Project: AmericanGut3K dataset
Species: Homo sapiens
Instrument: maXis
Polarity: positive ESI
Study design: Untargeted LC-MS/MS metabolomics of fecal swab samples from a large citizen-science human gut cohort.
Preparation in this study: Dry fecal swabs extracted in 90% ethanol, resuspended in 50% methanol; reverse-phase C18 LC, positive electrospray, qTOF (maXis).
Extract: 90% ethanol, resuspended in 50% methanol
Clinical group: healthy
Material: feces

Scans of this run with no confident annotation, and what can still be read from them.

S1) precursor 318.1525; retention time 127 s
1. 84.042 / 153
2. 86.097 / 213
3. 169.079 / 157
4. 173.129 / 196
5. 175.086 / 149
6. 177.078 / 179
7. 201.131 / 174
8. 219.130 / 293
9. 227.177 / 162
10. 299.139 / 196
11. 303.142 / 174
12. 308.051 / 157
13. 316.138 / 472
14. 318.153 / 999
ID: Low-mass fragments fit 86.097 C5H12N+. Often a marker: 86.097 (leucine or isoleucine immonium); isomers are possible.

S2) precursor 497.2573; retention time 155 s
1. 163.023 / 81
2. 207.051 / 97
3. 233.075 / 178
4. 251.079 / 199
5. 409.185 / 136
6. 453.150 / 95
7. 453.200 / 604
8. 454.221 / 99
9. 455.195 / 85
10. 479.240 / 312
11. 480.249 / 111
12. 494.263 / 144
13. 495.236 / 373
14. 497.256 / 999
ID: No annotation.

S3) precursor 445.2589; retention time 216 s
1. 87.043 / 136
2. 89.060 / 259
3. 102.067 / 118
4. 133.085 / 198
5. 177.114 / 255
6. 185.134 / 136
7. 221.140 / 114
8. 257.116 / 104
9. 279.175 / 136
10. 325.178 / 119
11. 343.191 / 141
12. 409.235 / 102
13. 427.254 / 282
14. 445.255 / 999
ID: Tentative composition C26H37O6+. This scan alone may not settle the call.

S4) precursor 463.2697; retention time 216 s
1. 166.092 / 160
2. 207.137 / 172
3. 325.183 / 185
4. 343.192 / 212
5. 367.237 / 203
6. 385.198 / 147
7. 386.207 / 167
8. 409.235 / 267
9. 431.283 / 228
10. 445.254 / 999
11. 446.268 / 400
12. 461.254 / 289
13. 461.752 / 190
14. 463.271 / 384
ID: Ion formula C26H39O7+; adduct and structure open. This scan alone may not settle the call.

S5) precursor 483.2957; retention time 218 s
1. 369.208 / 209 = C23H29O4+
2. 369.242 / 268 = C24H33O3+
3. 375.252 / 225 = C23H35O4+
4. 383.258 / 285 = C25H35O3+
5. 387.249 / 251
6. 393.245 / 274 = C19H37O8+
7. 411.253 / 937 = C26H35O4+
8. 412.255 / 212
9. 429.264 / 999 = C26H37O5+
10. 430.265 / 249
11. 445.261 / 289
12. 447.275 / 739 = C26H39O6+
13. 448.277 / 270
14. 481.280 / 213
ID: Tentative composition C26H43O8+. Confidence 0.63.

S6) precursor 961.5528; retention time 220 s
1. 315.232 / 146 = C21H31O2+
2. 375.251 / 211 = C23H35O4+
3. 385.239 / 93 = C24H33O4+
4. 387.218 / 121
5. 405.226 / 93 = C23H33O6+
6. 411.254 / 129 = C26H35O4+
7. 429.264 / 117 = C26H37O5+
8. 445.262 / 193 = C19H41O11+
9. 447.275 / 166 = C26H39O6+
10. 465.289 / 100
11. 481.280 / 999 = C26H41O8+
12. 482.283 / 250
13. 483.291 / 138 = C33H39O3+
14. 961.556 / 135 = C52H81O16+ precursor
ID: Tentative composition C52H81O16+. Confidence 0.56.

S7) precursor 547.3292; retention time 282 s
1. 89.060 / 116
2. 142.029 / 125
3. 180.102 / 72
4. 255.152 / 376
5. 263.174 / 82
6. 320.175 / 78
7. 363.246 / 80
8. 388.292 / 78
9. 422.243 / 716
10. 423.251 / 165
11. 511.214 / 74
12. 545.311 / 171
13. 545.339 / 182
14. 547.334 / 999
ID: Low-mass fragments fit 89.060 C4H9O2+. Often a marker: 89.060 (polyethylene glycol unit); isomers are possible.

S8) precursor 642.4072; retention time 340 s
1. 199.170 / 210 = C12H23O2+
2. 210.185 / 433 = C13H24NO+
3. 238.184 / 294
4. 297.214 / 245 = C11H29N4O5+
5. 318.203 / 249
6. 325.211 / 192 = C17H29N2O4+
7. 394.236 / 282 = C22H34O6+•
8. 405.233 / 599 = C17H33N4O7+
9. 412.239 / 196 = C15H34N5O8+
10. 511.308 / 267
11. 561.396 / 177
12. 624.400 / 410
13. 639.300 / 210
14. 642.408 / 999 = C31H56N5O9+ precursor
ID: Tentative composition C31H56N5O9+. Confidence 0.87.
Chance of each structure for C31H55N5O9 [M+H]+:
  0.44 Stephensiolide D, CCCCCCCCCC(=O)NC1C(=O)NC(CO)C(=O)NC(CO)C(=O)NC(C(C)C)C(=O)NC(C(C)CC)C(=O)OC1C
  0.13 CCCCCCC1OC(=O)CN=C(O)C(C(C)O)N=C(O)C(CO)N=C(O)C(C(C)C)N=C(O)C(CC(C)C)N(C)C(=O)C1C
  0.43 something else

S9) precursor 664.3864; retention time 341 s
1. 133.085 / 402
2. 145.103 / 198
3. 227.179 / 211 = C17H23+
4. 305.204 / 188
5. 327.204 / 202
6. 341.212 / 184 = C22H29O3+
7. 345.207 / 239
8. 359.226 / 439
9. 551.305 / 211
10. 585.324 / 280
11. 586.330 / 191
12. 607.309 / 372
13. 661.388 / 271
14. 664.384 / 999 = C31H55N5NaO9+ precursor
ID: Tentative composition C31H55N5NaO9+. This ion alone may not settle the call. Confidence 0.81.

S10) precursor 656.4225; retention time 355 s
1. 86.097 / 284 = C5H12N+
2. 89.059 / 214
3. 133.084 / 231
4. 210.183 / 203
5. 238.180 / 382 = C14H24NO2+
6. 245.186 / 221 = C12H25N2O3+
7. 297.219 / 287
8. 307.205 / 295 = C22H27O+
9. 394.234 / 234 = C20H32N3O5+
10. 412.248 / 292
11. 419.246 / 999 = C18H35N4O7+
12. 525.328 / 248
13. 638.420 / 281
14. 656.422 / 797 = C32H58N5O9+ precursor
ID: Tentative composition C32H58N5O9+. Class: Peptidomimetics. Confidence 0.58.
Chance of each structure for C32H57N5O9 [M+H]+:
  0.37 Globomycin, CCCCCCC1OC(=O)CN=C(O)C(C(C)O)N=C(O)C(CO)N=C(O)C(C(C)CC)N=C(O)C(CC(C)C)N(C)C(=O)C1C
  0.03 Stephensiolide G, CCCCCCCCCCCC(=O)NC1C(=O)NC(CO)C(=O)NC(CO)C(=O)NC(C(C)C)C(=O)NC(C(C)C)C(=O)OC1C
  0.60 something else

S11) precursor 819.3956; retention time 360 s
1. 169.100 / 268
2. 195.118 / 255
3. 199.148 / 364 = C15H19+
4. 279.209 / 999 = C21H27+
5. 280.216 / 477
6. 339.230 / 319 = C23H31O2+
7. 399.252 / 641 = C25H35O4+
8. 459.275 / 483 = C27H39O6+
9. 519.297 / 300
10. 520.302 / 264 = C29H44O8+•
11. 737.489 / 258
12. 759.376 / 493 = C37H59O16+
13. 760.383 / 345 = C37H60O16+•
14. 815.991 / 306
ID: Tentative composition C39H63O18+. This scan alone may not settle the call. Confidence 0.74.

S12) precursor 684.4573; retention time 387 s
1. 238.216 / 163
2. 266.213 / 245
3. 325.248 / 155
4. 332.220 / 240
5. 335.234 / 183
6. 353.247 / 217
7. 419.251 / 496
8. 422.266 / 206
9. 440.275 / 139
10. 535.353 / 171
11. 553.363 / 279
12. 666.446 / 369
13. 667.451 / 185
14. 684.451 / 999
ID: Precursor loses H2O to 666.446.

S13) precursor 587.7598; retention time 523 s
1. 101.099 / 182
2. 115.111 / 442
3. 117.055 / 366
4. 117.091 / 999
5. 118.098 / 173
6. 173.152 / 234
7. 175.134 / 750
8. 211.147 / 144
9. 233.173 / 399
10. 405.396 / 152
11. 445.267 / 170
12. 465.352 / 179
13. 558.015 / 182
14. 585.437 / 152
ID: Low-mass fragments fit 118.098 C4H12N3O+, 117.055 C5H9O3+.

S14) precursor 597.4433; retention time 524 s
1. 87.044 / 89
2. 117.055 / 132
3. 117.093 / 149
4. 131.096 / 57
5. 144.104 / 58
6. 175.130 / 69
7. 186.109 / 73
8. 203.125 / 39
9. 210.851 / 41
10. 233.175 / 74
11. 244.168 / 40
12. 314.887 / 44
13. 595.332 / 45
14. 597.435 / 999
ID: Low-mass fragments fit 117.055 C5H9O3+, 87.044 C4H7O2+.

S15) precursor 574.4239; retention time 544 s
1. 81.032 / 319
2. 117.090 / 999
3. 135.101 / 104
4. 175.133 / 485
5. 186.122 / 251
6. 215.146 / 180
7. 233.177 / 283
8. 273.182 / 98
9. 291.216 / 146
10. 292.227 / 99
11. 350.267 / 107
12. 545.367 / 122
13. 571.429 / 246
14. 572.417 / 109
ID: Low-mass fragments fit 135.101 C6H15O3+.
